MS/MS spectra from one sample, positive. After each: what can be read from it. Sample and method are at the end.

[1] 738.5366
trace (up to 5%)	703.056; 678.446; 678.388; 439.335; 352.235; 351.225; 133.086 [C6H13O3+]
minor (5 to 25%)	721.508 [C38H73O12+]
major (25 to 60%)	307.264 [C20H35O2+]
dominant (over 60%)	738.532 [precursor]
Result: [M+NH4]+ of C38H72O12; probably CCCCCC=CCC=CCCCCCCCC(=O)OCCOCCOCCOCCOCCOCCOCCOCCOCCOCCO or a near isomer. Retention 2.3 min.

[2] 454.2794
trace (up to 5%)	437.361; 436.345; 335.309; 313.274 [C19H37O3+]; 308.180; 264.196 [C16H26NO2+]; 248.167; 241.158; 220.167 [C12H23NNaO+]; 220.160; 206.151 [C11H21NNaO+]; 192.136; 164.103 [C8H15NNaO+]; 136.075 [C8H10NO+]; 133.085 [C6H13O3+]; 122.062; 94.026 [C3H5NNaO+]; 88.114; 81.018 [CH5O4+]; 57.070
minor (5 to 25%)	413.268; 338.191 [C16H29NNaO5+]; 292.189 [C15H27NNaO3+]; 250.178 [C13H25NNaO2+]; 221.176 [C11H25O4+]
major (25 to 60%)	266.171 [C13H25NNaO3+]
dominant (over 60%)	454.276 [precursor]
Result: Tentative composition C22H41NNaO7+. Retention 1.9 min.

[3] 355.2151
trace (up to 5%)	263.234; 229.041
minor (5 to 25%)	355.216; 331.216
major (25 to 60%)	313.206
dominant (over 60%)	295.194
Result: Precursor loses C2H4O2 to 295.194. Candidate ion formulas, none certain: C17H31N4O2S+ (81% of fragment height). Retention 2.3 min.

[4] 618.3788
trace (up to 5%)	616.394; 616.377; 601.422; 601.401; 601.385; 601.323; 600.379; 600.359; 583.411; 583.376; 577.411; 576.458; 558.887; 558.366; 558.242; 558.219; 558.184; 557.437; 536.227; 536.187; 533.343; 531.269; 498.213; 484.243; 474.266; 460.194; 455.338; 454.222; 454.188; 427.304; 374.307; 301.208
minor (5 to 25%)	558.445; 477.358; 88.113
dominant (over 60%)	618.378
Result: Precursor loses C2H8NO4P to 477.358. By mass alone: 88.113 C5H14N+. Candidate ion formulas, none certain: C38H52NO6+ (46% of fragment height). Retention 2.2 min.

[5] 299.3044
trace (up to 5%)	267.229; 96.952
minor (5 to 25%)	243.064; 187.000; 149.023; 130.939
major (25 to 60%)	299.305 [precursor]
dominant (over 60%)	282.279 [C18H36NO+]
Result: C18H39N2O+; most likely C18H38N2O as [M+H]+. No structure assigned. Retention 2.2 min.
Ranked candidates for C18H38N2O [M+H]+: N-(2-aminoethyl)hexadecanamide, CCCCCCCCCCCCCCCC(=O)NCCN (0.25) | CCCCCCCCCCCCCCC(=O)NCCCN (in silico) (0.07) | none of these (0.68)

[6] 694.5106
trace (up to 5%)	676.318; 634.439; 506.360; 439.341; 438.221; 412.253; 395.325; 395.310; 371.222; 351.283; 309.278 [C20H37O2+]; 184.072; 177.113 [C8H17O4+]; 161.095; 133.085
minor (5 to 25%)	677.478 [C34H70NaO11+]; 634.469; 579.532
major (25 to 60%)	307.262
dominant (over 60%)	694.506 [precursor]
Result: Tentative composition C34H73NNaO11+. This ion alone may not settle the call. Retention 2.4 min.

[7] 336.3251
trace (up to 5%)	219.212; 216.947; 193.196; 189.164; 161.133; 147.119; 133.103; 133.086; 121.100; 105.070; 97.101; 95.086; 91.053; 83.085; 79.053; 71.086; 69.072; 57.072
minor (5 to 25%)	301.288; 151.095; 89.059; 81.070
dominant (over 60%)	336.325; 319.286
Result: Tentative composition C22H42NO+. Retention 2.0 min.

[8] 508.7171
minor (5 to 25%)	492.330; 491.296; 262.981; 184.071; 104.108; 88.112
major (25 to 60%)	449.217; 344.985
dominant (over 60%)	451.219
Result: By mass alone: 104.108 C5H14NO+, 88.112 C5H14N+. Retention 2.1 min.

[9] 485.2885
trace (up to 5%)	441.267; 425.221; 425.202; 351.191; 351.172; 326.210; 288.990; 189.116; 91.053 [C7H7+ benzyl/tropylium]; 59.066
minor (5 to 25%)	442.268; 433.744
dominant (over 60%)	485.287 [precursor]; 133.101 [C10H13+]
Result: [M+H]+ of C29H40O6, probably CCCc1ccc(C2OC(C(O)CO)C3OC(c4ccc(CCC)cc4)OC(CCC)C3O2)cc1. This scan alone may not settle the call. Retention 1.9 min.
Ranked candidates for C29H40O6 [M+H]+: CCCc1ccc(C2OC(C(O)CO)C3OC(c4ccc(CCC)cc4)OC(CCC)C3O2)cc1 (0.74) | none of these (0.26)

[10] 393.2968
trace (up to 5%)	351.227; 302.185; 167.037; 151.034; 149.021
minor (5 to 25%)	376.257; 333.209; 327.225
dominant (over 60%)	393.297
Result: Tentative composition C22H42NaO4+. This ion alone may not settle the call. Retention 2.4 min.

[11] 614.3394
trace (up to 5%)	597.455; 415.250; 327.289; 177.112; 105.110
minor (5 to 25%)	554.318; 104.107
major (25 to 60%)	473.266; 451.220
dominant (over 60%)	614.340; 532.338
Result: Precursor loses C2H4O2 to 554.318. By mass alone: 104.107 C5H14NO+. Retention 2.0 min.

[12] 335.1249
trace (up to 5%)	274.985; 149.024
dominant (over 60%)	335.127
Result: Composition C19H20NaO4+; not identified further. This ion alone may not settle the call. Retention 2.2 min.

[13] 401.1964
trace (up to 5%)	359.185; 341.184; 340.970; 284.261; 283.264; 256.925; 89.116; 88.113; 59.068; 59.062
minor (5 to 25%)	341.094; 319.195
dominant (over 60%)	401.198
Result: Precursor loses C2H2O to 359.185. By mass alone: 88.113 C5H14N+. Retention 1.9 min.

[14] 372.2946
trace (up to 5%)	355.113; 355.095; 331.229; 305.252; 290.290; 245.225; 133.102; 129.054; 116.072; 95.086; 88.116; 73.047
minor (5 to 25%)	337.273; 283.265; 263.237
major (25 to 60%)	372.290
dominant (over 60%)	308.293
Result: Candidate ion formulas, none certain: C21H42NO2S+ (55% of fragment height). Retention 2.4 min.

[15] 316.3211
trace (up to 5%)	299.286; 299.210; 256.265; 214.954; 186.122; 171.137 [C10H19O2+]; 98.975; 81.071; 70.069; 67.057; 60.047
minor (5 to 25%)	268.299 [C18H38N+]; 256.965; 242.196
dominant (over 60%)	316.320 [precursor]; 298.310 [C19H40NO+]
Result: C19H42NO2+; most likely C19H41NO2 as [M+H]+. No structure assigned. Retention 2.4 min.

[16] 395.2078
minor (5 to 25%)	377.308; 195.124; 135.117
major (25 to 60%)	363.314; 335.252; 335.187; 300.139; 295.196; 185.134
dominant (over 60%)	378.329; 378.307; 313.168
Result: Precursor loses C2H4O2 to 335.187. By mass alone: 135.117 C10H15+. Retention 2.3 min.

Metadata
Organism or sample type: Homo sapiens
Strain: Huh7 Lok cell line
Treatment: oleic acid
Method: QTOF positive mode
Material: cells
Genotype: GCKR P446L variant overexpression
Medium: delipidated serum DMEM
Time: 24 h
Dose: 200 uM
Dataset: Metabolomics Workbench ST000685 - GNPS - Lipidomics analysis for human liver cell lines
